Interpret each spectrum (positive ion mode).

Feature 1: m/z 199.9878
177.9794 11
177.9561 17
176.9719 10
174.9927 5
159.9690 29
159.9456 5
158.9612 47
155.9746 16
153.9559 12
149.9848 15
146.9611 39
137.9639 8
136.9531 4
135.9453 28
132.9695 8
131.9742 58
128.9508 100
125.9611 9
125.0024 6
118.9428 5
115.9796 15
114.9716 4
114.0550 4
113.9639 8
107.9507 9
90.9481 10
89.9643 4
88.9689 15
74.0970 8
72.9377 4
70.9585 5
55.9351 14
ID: Likely inorganic or metal-containing ion. Confidence 0.80. RT 92 s.

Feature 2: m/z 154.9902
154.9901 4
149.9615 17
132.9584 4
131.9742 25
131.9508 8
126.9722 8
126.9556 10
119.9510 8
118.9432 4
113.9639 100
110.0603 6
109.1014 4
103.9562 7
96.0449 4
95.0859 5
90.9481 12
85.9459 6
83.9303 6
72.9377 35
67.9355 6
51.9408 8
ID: Likely inorganic or metal-containing ion. Confidence 0.80. RT 94 s.

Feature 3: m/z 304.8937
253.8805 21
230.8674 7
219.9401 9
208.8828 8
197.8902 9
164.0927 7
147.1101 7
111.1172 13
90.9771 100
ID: Likely inorganic or metal-containing ion. Confidence 0.80. RT 94 s.

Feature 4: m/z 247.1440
224.9272 16
189.0741 14
188.0705 100 C11H10NO2+ loss of C3H9N
175.0737 7
147.0632 5
146.0599 39 C9H8NO+ loss of C5H11NO
124.0870 29
85.0289 16 C4H5O2+ loss of C10H14N2
84.9602 6
60.0815 55 C3H10N+ loss of C11H9NO2
ID: Composition C14H19N2O2+; not identified further. Class: Carboxylic acids and derivatives. A better scan would help confirm this. Confidence 0.98. RT 95 s.

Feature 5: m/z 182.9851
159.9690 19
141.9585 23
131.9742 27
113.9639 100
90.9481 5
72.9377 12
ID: Likely inorganic or metal-containing ion. Confidence 0.80. RT 96 s.

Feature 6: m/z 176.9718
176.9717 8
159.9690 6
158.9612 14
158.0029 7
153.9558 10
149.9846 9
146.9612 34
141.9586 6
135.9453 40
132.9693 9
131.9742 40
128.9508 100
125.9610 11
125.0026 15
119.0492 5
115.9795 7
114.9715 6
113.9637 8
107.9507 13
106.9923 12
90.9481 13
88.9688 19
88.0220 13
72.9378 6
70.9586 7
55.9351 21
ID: Likely inorganic or metal-containing ion. Confidence 0.80. RT 98 s.

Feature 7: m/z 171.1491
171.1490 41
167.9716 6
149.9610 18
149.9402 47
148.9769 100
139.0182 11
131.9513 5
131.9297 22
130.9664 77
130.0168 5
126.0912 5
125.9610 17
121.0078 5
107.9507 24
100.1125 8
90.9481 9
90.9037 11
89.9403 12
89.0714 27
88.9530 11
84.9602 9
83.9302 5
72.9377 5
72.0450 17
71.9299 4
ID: Best ion formula, uncertain: C9H19N2O+. Much of the strong signal is not assigned to this ion. RT 99 s.

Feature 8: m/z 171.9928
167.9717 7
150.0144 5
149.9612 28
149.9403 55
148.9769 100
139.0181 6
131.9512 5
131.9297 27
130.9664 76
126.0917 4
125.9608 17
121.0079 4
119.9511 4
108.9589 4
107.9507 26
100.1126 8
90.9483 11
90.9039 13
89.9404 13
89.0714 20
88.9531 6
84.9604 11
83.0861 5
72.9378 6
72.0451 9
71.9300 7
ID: Likely inorganic or metal-containing ion. Confidence 0.80. RT 100 s.

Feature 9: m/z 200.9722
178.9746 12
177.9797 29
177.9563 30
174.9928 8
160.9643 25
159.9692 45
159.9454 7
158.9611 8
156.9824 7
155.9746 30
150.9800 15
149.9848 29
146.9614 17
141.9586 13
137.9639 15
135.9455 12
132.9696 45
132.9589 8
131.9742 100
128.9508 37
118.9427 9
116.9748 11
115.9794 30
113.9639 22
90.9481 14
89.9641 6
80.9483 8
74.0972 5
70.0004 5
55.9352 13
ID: Likely iron adduct ion: FeC5H7NO4+. Confidence 0.97. RT 102 s.

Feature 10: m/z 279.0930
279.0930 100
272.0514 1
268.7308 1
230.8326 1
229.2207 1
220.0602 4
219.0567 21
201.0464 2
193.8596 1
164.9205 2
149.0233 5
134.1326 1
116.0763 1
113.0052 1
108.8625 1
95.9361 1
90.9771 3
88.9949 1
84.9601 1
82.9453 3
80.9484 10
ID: Composition C18H16OP+; not identified further. A better scan would help confirm this. RT 102 s.

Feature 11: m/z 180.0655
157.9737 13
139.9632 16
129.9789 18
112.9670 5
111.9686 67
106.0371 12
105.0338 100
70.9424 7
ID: Composition C9H10NO3+; not identified further. Much of the strong signal is not assigned to this ion. RT 102 s.

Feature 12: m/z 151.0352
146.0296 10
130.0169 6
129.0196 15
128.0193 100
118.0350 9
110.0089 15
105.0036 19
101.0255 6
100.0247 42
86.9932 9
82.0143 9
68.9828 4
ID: Likely magnesium adduct ion: MgC5H7N2O2+. Confidence 0.79. RT 102 s.

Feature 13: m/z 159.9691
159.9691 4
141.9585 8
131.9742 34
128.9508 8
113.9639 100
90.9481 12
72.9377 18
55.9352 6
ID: Likely inorganic or metal-containing ion. Confidence 0.80. RT 107 s.

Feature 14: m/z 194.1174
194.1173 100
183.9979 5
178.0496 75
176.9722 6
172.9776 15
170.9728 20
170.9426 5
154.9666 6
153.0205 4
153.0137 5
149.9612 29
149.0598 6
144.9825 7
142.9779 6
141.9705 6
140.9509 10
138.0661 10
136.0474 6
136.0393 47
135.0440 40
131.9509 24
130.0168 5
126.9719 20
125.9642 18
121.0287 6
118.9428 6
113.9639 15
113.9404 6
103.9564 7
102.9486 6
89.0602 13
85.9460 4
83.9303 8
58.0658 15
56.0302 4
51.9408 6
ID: Composition C11H16NO2+; not identified further. A better scan would help confirm this. RT 109 s.

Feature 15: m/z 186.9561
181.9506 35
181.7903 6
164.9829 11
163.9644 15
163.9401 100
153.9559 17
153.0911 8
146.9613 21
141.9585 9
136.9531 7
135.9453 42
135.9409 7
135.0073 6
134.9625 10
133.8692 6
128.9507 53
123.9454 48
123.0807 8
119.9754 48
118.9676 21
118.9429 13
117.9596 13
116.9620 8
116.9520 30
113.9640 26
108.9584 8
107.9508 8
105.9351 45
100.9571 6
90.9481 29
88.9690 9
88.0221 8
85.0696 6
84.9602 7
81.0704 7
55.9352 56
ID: Likely inorganic or metal-containing ion. Confidence 0.80. RT 111 s.

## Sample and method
Source: Homo sapiens
Instrument: Q Exactive
Material: blood plasma
Dataset: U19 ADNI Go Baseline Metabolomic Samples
